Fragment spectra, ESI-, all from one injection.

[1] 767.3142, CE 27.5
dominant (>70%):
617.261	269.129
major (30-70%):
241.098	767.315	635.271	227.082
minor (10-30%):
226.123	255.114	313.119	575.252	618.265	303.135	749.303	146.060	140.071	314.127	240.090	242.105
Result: Neutral losses: H2O to 749.303. No formula scored well. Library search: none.

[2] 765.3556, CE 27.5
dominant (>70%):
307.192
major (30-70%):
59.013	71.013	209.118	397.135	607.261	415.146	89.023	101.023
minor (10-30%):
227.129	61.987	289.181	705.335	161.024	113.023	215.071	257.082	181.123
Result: Tentative composition C35H57O18-.
Fragment ions: 161.024 = C9H5O3-; 181.123 = C11H17O2-; 209.118 = C12H17O3-; 215.071 = C13H11O3-; 227.129 = C12H19O4-; 257.082 = C15H13O4-; 289.181 = C18H25O3-; 307.192 = C18H27O4-; 397.135 = C15H25O12-; 415.146 = C15H27O13-; 607.261 = C27H43O15-; 705.335 = C33H53O16-

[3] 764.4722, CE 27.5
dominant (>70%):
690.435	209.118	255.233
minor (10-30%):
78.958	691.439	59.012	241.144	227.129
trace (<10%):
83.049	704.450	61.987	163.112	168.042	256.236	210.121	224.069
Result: Tentatively the lipid PC 28:2;O2 (C36H68NO10P, [M+CH3COO]-).
Fragment ions: 168.042 = C4H11NO4P-; 209.118 = C12H17O3-; 224.069 = C7H15NO5P-; 227.129 = C12H19O4-; 241.144 = C13H21O4-; 255.233 = C16H31O2-; 690.435 = C35H65NO10P-; 704.450 = C36H67NO10P-

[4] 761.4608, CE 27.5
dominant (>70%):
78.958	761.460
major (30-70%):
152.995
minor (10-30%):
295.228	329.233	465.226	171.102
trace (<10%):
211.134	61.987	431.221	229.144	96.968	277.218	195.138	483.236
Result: Ion C39H70O12P-, likely [M-H]- of C39H71O12P; structure open.

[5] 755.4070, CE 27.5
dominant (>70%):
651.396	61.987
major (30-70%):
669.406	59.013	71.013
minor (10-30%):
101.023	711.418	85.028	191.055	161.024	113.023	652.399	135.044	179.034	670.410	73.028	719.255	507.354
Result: Neutral losses: CO2 to 711.418, C3H2O3 to 669.406. No formula scored well. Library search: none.

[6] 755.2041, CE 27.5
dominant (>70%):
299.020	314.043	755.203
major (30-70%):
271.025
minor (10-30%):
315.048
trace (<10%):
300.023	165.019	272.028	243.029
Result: [M-H]- of C33H40O20; a weak lead is COc1cc(-c2oc3cc(O)cc(O)c3c(=O)c2OC2OC(COC3OC(C)C(O)C(O)C3O)C(O)C(O)C2OC2OCC(O)(CO)C2O)ccc1O or something close to it.
Fragment ions: 243.029 = C13H7O5-; 314.043 = C16H10O7-•; 755.203 = C33H39O20- (precursor)
Possible structures for C33H40O20 [M-H]- (probability): 0.29 COc1cc(-c2oc3cc(O)cc(O)c3c(=O)c2OC2OC(COC3OC(C)C(O)C(O)C3O)C(O)C(O)C2OC2OCC(O)(CO)C2O)ccc1O; 0.11 COc1cc(-c2oc3cc(O)cc(O)c3c(=O)c2OC2OC(COC3OCC(O)C(O)C3O)C(O)C(O)C2OC2OC(C)C(O)C(O)C2O)ccc1O; 0.06 COc1cc(-c2oc3cc(O)cc(O)c3c(=O)c2OC2OC(COC3OC(C)C(O)C(O)C3O)C(O)C(O)C2OC2OCC(O)C(O)C2O)ccc1O; 0.54 something else

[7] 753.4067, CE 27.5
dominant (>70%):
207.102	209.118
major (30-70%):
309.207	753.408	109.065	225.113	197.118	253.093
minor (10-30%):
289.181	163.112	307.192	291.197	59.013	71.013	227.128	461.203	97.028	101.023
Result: Ion C39H61O14-, likely [M-H]- of C39H62O14; structure open.
Fragment ions: 163.112 = C11H15O-; 197.118 = C11H17O3-; 207.102 = C12H15O3-; 209.118 = C12H17O3-; 225.113 = C12H17O4-; 227.128 = C12H19O4-; 253.093 = C9H17O8-; 289.181 = C18H25O3-; 291.197 = C18H27O3-; 307.192 = C18H27O4-; 309.207 = C18H29O4-; 461.203 = C21H33O11-; 753.408 = C39H61O14- (precursor)

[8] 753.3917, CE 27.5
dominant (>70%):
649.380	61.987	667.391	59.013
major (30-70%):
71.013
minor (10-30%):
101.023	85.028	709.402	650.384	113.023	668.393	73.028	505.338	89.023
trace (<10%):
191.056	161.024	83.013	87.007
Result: Neutral losses: CO2 to 709.402, C3H2O3 to 667.391. No formula scored well. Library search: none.

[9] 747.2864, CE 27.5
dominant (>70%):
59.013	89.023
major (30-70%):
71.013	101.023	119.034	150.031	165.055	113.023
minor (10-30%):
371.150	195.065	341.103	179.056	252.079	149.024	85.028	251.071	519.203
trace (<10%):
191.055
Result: Small ions: 150.031 C6H4N3O2-. No formula scored well. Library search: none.

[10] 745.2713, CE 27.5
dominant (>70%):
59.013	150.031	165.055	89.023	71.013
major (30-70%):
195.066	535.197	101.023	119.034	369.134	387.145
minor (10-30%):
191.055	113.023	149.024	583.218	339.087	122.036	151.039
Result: Neutral losses: C6H10O5 to 583.218. Small ions: 150.031 C6H4N3O2-, 122.036 C5H4N3O-. No formula scored well. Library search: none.

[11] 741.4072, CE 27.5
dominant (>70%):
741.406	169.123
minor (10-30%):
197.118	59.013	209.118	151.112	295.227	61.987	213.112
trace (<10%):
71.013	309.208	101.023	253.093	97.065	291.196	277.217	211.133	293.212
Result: Tentative composition C38H61O14-. This spectrum alone may not be enough to confirm it.
Fragment ions: 151.112 = C10H15O-; 169.123 = C10H17O2-; 197.118 = C11H17O3-; 253.093 = C9H17O8-; 277.217 = C18H29O2-; 291.196 = C18H27O3-; 293.212 = C18H29O3-; 295.227 = C18H31O3-; 309.208 = C18H29O4-; 741.406 = C38H61O14- (precursor)

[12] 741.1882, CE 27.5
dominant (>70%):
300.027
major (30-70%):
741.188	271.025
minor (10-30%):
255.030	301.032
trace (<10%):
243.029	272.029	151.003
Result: [M-H]- of C32H38O20; a weak lead is CC1OC(OCC2OC(Oc3c(-c4ccc(O)c(O)c4)oc4cc(O)cc(O)c4c3=O)C(OC3OCC(O)(CO)C3O)C(O)C2O)C(O)C(O)C1O or something close to it. Likely class: Flavonoids.
Fragment ions: 243.029 = C13H7O5-; 300.027 = C15H8O7-•; 741.188 = C32H37O20- (precursor)
Possible structures for C32H38O20 [M-H]- (probability): 0.20 CC1OC(OCC2OC(Oc3c(-c4ccc(O)c(O)c4)oc4cc(O)cc(O)c4c3=O)C(OC3OCC(O)(CO)C3O)C(O)C2O)C(O)C(O)C1O; 0.05 Helicianeoide B, CC1OC(Oc2c(-c3ccc(O)c(O)c3)oc3cc(O)cc(O)c3c2=O)C(OC2OC(COC3OCC(O)C(O)C3O)C(O)C(O)C2O)C(O)C1O; 0.05 quercetin 3-(2G-xylosylrutinoside), CC1OC(OCC2OC(Oc3c(-c4ccc(O)c(O)c4)oc4cc(O)cc(O)c4c3=O)C(OC3OCC(O)C(O)C3O)C(O)C2O)C(O)C(O)C1O; 0.70 something else

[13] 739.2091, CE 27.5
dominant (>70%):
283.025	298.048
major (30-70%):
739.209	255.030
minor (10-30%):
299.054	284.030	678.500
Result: [M-H]- of C33H40O19; a weak lead is COc1cc(O)c2c(=O)c(OC3OC(COC4OC(C)C(O)C(O)C4O)C(O)C(O)C3OC3OCC(O)C(O)C3O)c(-c3ccc(O)cc3)oc2c1 or something close to it.
Fragment ions: 298.048 = C16H10O6-•; 739.209 = C33H39O19- (precursor)

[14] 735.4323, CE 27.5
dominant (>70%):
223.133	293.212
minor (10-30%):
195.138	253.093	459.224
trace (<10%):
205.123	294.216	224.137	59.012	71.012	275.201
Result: Tentative composition C40H63O12-.
Fragment ions: 195.138 = C12H19O2-; 205.123 = C13H17O2-; 223.133 = C13H19O3-; 253.093 = C9H17O8-; 275.201 = C18H27O2-; 293.212 = C18H29O3-; 459.224 = C22H35O10-

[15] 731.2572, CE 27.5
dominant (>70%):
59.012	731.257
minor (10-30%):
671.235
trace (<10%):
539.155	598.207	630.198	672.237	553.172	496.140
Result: Ranked ion formulas (unconfirmed): C37H39N4O12- (80% of fragment height). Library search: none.

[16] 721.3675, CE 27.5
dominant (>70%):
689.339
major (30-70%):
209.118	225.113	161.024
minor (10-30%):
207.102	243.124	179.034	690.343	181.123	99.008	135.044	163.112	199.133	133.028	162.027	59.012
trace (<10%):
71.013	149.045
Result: Ion C34H57O16-, likely [M-H]- of C34H58O16; structure open.
Fragment ions: 163.112 = C11H15O-; 179.034 = C9H7O4-; 181.123 = C11H17O2-; 199.133 = C11H19O3-; 207.102 = C12H15O3-; 209.118 = C12H17O3-; 225.113 = C12H17O4-; 243.124 = C12H19O5-; 689.339 = C33H53O15-

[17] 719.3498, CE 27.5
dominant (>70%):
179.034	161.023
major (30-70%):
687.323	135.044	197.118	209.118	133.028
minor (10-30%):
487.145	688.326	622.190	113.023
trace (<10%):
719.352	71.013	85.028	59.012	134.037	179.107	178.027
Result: Neutral losses: CH4O to 687.323. No formula scored well. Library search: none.

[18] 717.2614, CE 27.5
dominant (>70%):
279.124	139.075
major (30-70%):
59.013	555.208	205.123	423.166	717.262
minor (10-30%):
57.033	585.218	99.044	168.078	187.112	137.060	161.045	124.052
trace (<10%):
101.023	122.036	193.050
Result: Neutral losses: C6H10O5 to 555.208. Small ions: 168.078 C7H10N3O2-, 124.052 C5H6N3O-, 122.036 C5H4N3O-. No formula scored well. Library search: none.

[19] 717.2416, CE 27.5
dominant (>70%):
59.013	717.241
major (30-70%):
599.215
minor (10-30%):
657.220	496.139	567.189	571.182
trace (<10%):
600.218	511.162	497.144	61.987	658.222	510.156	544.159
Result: Neutral losses: C2H4O2 to 657.220. Ranked ion formulas (unconfirmed): C36H37N4O12- (87% of fragment height). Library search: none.

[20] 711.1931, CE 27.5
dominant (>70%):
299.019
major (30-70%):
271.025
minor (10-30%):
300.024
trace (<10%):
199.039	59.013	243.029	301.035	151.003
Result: Ion C35H35O16-, likely [M-H]- of C35H36O16; structure open.
Fragment ions: 243.029 = C13H7O5-; 301.035 = C15H9O7-

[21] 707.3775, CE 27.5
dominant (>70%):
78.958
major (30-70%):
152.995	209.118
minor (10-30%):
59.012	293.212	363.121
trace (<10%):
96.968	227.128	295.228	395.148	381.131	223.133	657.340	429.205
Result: Ion formula C34H60O13P-; adduct and structure open.

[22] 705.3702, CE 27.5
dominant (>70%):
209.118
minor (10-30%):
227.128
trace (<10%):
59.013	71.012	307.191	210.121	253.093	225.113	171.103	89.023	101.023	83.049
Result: Tentative composition C34H57O15-.
Fragment ions: 171.103 = C9H15O3-; 209.118 = C12H17O3-; 225.113 = C12H17O4-; 227.128 = C12H19O4-; 253.093 = C9H17O8-; 307.191 = C18H27O4-

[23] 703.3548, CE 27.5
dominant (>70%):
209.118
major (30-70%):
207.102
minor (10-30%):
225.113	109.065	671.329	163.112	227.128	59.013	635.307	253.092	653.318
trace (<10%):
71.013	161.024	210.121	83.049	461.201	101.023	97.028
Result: Tentative composition C34H55O15-.
Fragment ions: 161.024 = C9H5O3-; 163.112 = C11H15O-; 207.102 = C12H15O3-; 209.118 = C12H17O3-; 225.113 = C12H17O4-; 227.128 = C12H19O4-; 253.092 = C9H17O8-; 635.307 = C33H47O12-; 653.318 = C33H49O13-; 671.329 = C33H51O14-

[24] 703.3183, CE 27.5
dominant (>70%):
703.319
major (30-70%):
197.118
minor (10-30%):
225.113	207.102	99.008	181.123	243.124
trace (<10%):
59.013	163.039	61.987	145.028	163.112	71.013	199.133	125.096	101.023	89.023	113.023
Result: No formula scored well. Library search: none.

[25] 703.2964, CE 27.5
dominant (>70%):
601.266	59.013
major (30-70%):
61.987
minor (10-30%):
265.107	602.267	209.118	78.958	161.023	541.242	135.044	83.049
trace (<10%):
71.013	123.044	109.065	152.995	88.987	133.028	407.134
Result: Ion formula C36H47O14-; adduct and structure open.

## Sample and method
Study organism: Liriodendron chinense
MS platform: Q Exactive
Project: Reference metabolome of Liriodendron chinense, several tissues, redundant spectra removed
